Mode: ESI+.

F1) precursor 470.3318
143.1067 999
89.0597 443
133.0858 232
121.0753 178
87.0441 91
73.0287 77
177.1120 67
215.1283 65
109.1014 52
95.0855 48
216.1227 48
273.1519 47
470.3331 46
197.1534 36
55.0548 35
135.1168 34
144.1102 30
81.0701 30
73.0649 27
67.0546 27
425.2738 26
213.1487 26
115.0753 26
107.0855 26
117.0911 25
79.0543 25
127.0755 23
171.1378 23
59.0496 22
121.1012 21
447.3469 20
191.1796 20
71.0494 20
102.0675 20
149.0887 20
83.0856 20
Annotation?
[M+NH4]+ of C22H44O9; best candidate, uncertain: CCCCCC(=O)OCCOCCOCCOCCOCCOCCOCCOCC. Elutes at 4.4 min.
Structure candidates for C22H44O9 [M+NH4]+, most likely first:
CCCCCC(=O)OCCOCCOCCOCCOCCOCCOCCOCC (0.50)
not listed (0.50)
Peak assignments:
470.3331 C22H48NO9+ precursor
216.1227 C10H18NO4+
215.1283 C11H19O4+
143.1067 C8H15O2+
109.1014 C8H13+
95.0855 C7H11+
89.0597 C4H9O2+
87.0441 C4H7O2+
73.0287 C3H5O2+

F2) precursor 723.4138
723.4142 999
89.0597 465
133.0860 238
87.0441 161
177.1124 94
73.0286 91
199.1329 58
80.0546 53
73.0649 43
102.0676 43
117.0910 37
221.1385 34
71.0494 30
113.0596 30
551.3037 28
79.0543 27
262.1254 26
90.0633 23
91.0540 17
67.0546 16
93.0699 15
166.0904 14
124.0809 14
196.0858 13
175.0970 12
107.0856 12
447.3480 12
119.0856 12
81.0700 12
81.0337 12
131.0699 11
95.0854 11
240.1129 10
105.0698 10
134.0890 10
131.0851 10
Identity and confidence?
Tentative composition C33H64NaO15+. This ion alone may not settle the call. Elutes at 4.5 min.
Peak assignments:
723.4142 C33H64NaO15+ precursor
221.1385 C10H21O5+
199.1329 C11H19O3+
117.0910 C6H13O2+
113.0596 C6H9O2+
89.0597 C4H9O2+
87.0441 C4H7O2+
79.0543 C6H7+
73.0649 C4H9O+
73.0286 C3H5O2+
71.0494 C4H7O+

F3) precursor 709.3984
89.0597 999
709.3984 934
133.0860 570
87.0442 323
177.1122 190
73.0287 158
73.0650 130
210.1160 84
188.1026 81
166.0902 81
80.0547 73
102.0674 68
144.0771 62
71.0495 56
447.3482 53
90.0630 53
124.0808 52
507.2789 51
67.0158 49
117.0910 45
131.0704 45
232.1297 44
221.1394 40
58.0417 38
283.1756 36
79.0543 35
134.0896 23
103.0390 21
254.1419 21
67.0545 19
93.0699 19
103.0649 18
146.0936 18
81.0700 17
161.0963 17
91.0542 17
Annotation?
C32H62NaO15+; most likely C32H62O15 as [M+Na]+. No structure assigned. This scan alone may not settle the call. Elutes at 4.5 min.
Structure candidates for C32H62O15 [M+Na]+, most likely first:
CCCCCCCC(=O)OCCOCCOCCOCCOCCOCCOCCOCCOCCOCCOCCOCC(=O)O (0.15)
CCCCC(CC)C(=O)OCCOCCOCCOCCOCCOCCOCCOCCOCCOCCOCCOCC(=O)O (0.11)
not listed (0.74)
Peak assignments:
709.3984 C32H62NaO15+ precursor
131.0704 C6H11O3+
117.0910 C6H13O2+
89.0597 C4H9O2+
87.0442 C4H7O2+
73.0650 C4H9O+
73.0287 C3H5O2+
71.0495 C4H7O+
67.0158 C2H4NaO+

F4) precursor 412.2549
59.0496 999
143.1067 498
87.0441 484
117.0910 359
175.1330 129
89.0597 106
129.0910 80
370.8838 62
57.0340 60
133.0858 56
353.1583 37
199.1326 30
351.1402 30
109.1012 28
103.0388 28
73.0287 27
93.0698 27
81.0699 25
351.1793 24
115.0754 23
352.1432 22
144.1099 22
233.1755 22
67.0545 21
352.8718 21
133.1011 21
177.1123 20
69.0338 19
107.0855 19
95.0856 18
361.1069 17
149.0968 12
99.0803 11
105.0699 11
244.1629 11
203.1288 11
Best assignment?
C18H38NO9+; most likely C18H34O9 as [M+NH4]+. No structure assigned. Elutes at 4.5 min.
Peak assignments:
175.1330 C9H19O3+
143.1067 C8H15O2+
129.0910 C7H13O2+
117.0910 C6H13O2+
89.0597 C4H9O2+
87.0441 C4H7O2+
59.0496 C3H7O+
57.0340 C3H5O+

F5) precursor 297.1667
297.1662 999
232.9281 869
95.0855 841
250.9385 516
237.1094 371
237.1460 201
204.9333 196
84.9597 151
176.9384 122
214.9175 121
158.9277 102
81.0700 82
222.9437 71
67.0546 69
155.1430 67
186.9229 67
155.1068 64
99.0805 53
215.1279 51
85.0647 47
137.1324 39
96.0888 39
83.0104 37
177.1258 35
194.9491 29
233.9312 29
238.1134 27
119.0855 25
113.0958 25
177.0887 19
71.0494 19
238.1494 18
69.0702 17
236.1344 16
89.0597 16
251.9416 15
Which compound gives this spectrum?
C14H26NaO5+; most likely C14H26O5 as [M+Na]+. No structure assigned. Elutes at 4.5 min.

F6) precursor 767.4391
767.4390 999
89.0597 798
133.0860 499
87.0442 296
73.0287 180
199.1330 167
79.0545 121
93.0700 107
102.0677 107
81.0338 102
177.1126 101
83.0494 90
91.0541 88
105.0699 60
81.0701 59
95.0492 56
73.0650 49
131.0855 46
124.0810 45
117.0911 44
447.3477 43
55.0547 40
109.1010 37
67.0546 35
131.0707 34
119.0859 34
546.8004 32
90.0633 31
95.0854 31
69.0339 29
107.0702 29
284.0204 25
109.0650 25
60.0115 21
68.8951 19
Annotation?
Small ions: 131.0855 C10H11+, 117.0911 C6H13O2+, 105.0699 C8H9+, 95.0492 C6H7O+, 93.0700 C7H9+, 91.0541 C7H7+, 89.0597 C4H9O2+, 87.0442 C4H7O2+, 83.0494 C5H7O+, 81.0701 C6H9+, 81.0338 C5H5O+, 79.0545 C6H7+, 73.0650 C4H9O+, 73.0287 C3H5O2+. Elutes at 4.5 min.

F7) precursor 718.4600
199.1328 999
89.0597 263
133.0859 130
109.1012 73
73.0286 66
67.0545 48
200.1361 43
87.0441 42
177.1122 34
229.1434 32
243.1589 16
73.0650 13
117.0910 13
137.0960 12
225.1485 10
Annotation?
C33H68NO15+; most likely C33H64O15 as [M+NH4]+. No structure assigned. Elutes at 4.5 min.
Peak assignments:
199.1328 C11H19O3+
109.1012 C8H13+
89.0597 C4H9O2+
87.0441 C4H7O2+
73.0286 C3H5O2+
67.0545 C5H7+

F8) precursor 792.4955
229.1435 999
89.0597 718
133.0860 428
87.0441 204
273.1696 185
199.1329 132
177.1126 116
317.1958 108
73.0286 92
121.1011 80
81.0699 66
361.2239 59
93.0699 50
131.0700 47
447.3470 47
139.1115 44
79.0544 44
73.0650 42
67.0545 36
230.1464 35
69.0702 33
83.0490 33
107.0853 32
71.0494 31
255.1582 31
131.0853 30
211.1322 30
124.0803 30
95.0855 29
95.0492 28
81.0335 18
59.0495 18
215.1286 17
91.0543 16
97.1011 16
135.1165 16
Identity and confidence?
C36H74NO17+; most likely C36H70O17 as [M+NH4]+. No structure assigned. Elutes at 4.5 min.
Structure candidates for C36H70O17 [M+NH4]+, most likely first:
O=C(O)CCCCCCCCC(=O)OCCOCCOCCOCCOCCOCCOCCOCCOCCOCCOCCOCCOCCO (in silico) (0.10)
not listed (0.90)
Peak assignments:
361.2239 C18H33O7+
317.1958 C16H29O6+
273.1696 C14H25O5+
229.1435 C12H21O4+
199.1329 C11H19O3+
139.1115 C9H15O+
131.0700 C6H11O3+
121.1011 C9H13+
93.0699 C7H9+
89.0597 C4H9O2+
87.0441 C4H7O2+
81.0699 C6H9+
79.0544 C6H7+
73.0650 C4H9O+
73.0286 C3H5O2+

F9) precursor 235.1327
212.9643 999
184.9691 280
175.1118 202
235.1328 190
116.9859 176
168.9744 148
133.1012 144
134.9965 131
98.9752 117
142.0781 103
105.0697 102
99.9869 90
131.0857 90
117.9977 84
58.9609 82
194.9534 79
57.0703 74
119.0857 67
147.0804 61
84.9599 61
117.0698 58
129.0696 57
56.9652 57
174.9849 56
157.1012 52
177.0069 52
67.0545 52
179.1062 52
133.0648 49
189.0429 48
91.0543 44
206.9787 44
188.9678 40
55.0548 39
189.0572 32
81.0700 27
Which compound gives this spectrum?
Ion formula C14H19O3+; adduct and structure open. Some main peaks are unassigned, so the spectrum may be mixed. Elutes at 4.5 min.

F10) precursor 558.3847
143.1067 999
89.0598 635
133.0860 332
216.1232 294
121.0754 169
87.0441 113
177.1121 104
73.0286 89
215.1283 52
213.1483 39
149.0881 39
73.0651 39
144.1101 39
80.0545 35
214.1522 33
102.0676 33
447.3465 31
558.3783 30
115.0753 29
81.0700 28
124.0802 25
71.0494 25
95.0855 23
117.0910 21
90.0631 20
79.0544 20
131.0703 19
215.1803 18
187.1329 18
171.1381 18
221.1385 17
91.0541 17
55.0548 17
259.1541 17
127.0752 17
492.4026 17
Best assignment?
Ion formula C26H56NO11+; adduct and structure open. This scan alone may not settle the call. Elutes at 4.5 min.
Peak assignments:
558.3783 C26H56NO11+ precursor
216.1232 C10H18NO4+
215.1283 C11H19O4+
143.1067 C8H15O2+
89.0598 C4H9O2+
87.0441 C4H7O2+
73.0286 C3H5O2+

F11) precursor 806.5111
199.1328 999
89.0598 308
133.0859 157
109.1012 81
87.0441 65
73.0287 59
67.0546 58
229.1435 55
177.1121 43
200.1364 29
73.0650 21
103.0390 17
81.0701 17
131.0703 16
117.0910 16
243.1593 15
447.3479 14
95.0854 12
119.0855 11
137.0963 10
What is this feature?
Small ions: 109.1012 C8H13+, 89.0598 C4H9O2+, 87.0441 C4H7O2+, 73.0287 C3H5O2+, 67.0546 C5H7+. Elutes at 4.5 min.

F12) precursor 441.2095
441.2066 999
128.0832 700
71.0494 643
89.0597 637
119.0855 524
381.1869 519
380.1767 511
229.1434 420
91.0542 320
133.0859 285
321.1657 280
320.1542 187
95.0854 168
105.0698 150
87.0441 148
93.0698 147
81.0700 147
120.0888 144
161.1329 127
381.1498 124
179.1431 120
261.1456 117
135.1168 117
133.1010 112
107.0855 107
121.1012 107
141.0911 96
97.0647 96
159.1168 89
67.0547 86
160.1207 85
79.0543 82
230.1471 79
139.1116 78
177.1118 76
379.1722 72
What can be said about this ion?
Losses from the precursor: C6H12O6 to 261.1456. Small ions: 161.1329 C12H17+, 159.1168 C12H15+, 141.0911 C8H13O2+, 135.1168 C10H15+, 121.1012 C9H13+, 119.0855 C9H11+, 107.0855 C8H11+, 105.0698 C8H9+, 97.0647 C6H9O+, 95.0854 C7H11+, 93.0698 C7H9+, 91.0542 C7H7+, 89.0597 C4H9O2+, 87.0441 C4H7O2+, 81.0700 C6H9+, 79.0543 C6H7+, 71.0494 C4H7O+, 67.0547 C5H7+. Elutes at 4.6 min.

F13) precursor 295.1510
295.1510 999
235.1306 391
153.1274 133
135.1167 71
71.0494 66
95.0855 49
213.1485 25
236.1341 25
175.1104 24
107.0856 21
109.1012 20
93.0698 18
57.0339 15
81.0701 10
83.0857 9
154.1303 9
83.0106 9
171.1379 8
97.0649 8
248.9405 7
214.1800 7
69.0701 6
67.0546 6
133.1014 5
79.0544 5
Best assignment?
Tentative composition C14H24NaO5+. This ion alone may not settle the call. Elutes at 4.6 min.
Peak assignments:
295.1510 C14H24NaO5+ precursor
235.1306 C12H20NaO3+ (loss of C2H4O2)
213.1485 C12H21O3+ (loss of C2H3NaO2)
153.1274 C10H17O+
135.1167 C10H15+
109.1012 C8H13+
107.0856 C8H11+
95.0855 C7H11+
93.0698 C7H9+
71.0494 C4H7O+

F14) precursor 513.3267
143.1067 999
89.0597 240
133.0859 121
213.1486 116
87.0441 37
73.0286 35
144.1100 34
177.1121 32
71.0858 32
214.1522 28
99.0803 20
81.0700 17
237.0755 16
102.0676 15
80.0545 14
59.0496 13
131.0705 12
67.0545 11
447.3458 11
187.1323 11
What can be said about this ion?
[M+H]+ of C24H48O11; best candidate, uncertain: CCCCCC(=O)OCCOCCOCCOCCOCCOCCOCCOCCOCCO. Elutes at 4.6 min.
Structure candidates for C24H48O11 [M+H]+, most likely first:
CCCCCC(=O)OCCOCCOCCOCCOCCOCCOCCOCCOCCO (0.57)
not listed (0.43)
Peak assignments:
213.1486 C12H21O3+
143.1067 C8H15O2+
89.0597 C4H9O2+

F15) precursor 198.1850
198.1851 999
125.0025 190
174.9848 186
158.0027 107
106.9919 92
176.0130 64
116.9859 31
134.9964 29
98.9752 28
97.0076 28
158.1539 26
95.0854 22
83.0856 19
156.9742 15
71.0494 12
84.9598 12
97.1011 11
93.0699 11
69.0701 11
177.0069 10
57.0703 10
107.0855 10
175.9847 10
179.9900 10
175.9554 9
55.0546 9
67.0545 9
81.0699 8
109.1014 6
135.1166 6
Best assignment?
Tentative composition C12H24NO+. Elutes at 4.6 min.

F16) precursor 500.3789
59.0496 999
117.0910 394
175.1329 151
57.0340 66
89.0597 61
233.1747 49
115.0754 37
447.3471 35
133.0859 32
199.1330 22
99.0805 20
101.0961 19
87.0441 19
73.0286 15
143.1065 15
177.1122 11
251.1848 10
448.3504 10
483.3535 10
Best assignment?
[M+NH4]+ of C24H50O9, probably PPG (8), CC(O)COC(C)COC(C)COC(C)COC(C)COC(C)COC(C)COC(C)CO. Elutes at 4.6 min.
Structure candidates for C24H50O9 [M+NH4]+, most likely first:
PPG (8), CC(O)COC(C)COC(C)COC(C)COC(C)COC(C)COC(C)COC(C)CO (0.72)
CC(O)COC(C)COC(C)COC(C)COCC(C)OCC(C)OCC(C)OCC(C)O (0.06)
not listed (0.22)
Peak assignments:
233.1747 C12H25O4+
175.1329 C9H19O3+
117.0910 C6H13O2+
89.0597 C4H9O2+ from *COC(C)CO
59.0496 C3H7O+
57.0340 C3H5O+

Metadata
Acquired on: Q Exactive
Study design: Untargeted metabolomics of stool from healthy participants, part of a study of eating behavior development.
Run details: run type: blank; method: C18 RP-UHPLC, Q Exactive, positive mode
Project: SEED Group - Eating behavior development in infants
